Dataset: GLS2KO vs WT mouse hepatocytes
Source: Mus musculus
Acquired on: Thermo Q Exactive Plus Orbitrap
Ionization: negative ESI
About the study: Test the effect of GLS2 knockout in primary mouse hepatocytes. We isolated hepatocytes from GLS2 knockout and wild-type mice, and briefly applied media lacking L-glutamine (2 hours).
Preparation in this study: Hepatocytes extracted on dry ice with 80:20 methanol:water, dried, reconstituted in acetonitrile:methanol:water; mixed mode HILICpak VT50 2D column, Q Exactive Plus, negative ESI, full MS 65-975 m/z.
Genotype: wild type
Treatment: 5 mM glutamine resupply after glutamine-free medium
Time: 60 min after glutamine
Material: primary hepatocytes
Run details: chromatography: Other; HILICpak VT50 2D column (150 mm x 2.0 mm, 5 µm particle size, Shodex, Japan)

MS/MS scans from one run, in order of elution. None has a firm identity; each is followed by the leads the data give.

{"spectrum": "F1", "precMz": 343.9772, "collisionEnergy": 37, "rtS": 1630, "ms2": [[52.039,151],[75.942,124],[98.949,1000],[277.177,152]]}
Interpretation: Reads as inorganic or metal-containing ion. (p = 0.65)

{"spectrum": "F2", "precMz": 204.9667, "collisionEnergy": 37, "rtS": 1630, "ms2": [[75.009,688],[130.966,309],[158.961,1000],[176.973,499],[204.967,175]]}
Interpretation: Reads as inorganic or metal-containing ion. (p = 0.80)

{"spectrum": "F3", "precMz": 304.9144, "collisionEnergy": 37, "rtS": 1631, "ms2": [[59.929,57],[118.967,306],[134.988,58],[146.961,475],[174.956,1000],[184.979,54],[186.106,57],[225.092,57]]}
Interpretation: Reads as inorganic or metal-containing ion. (p = 0.80)

{"spectrum": "F4", "precMz": 158.0822, "collisionEnergy": 37, "rtS": 1631, "ms2": [[72.046,1000,"C3H6NO- (loss of C4H6O2)"],[89.876,437],[128.869,367],[158.082,769,"precursor"]]}
Interpretation: C7H12NO3-; most likely C7H13NO3 as [M-H]-. No structure assigned. (p = 0.75)

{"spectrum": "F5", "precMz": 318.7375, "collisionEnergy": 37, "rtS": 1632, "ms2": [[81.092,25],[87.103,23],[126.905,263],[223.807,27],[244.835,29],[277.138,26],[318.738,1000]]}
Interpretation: Reads as inorganic or metal-containing ion. (p = 0.65)

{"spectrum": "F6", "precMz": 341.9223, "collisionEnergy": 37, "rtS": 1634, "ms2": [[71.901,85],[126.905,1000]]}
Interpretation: Reads as inorganic or metal-containing ion. (p = 0.65)

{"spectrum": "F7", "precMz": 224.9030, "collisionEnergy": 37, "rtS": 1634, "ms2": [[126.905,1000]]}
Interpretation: Reads as inorganic or metal-containing ion. (p = 0.65)

{"spectrum": "F8", "precMz": 112.9856, "collisionEnergy": 37, "rtS": 1637, "ms2": [[50.150,53],[68.996,1000,"CF3- (loss of CO2)"],[72.797,93],[80.997,57]]}
Interpretation: Likely Trifluoroacetic acid, O=C(O)C(F)(F)F (C2HF3O2, [M-H]-). (p = 0.72).
Chance of each structure for C2HF3O2 [M-H]-: Trifluoroacetic acid, O=C(O)C(F)(F)F (72%); 2,2-difluoro-2-hydroxyacetyl fluoride, O=C(F)C(O)(F)F (6%); something else (22%)
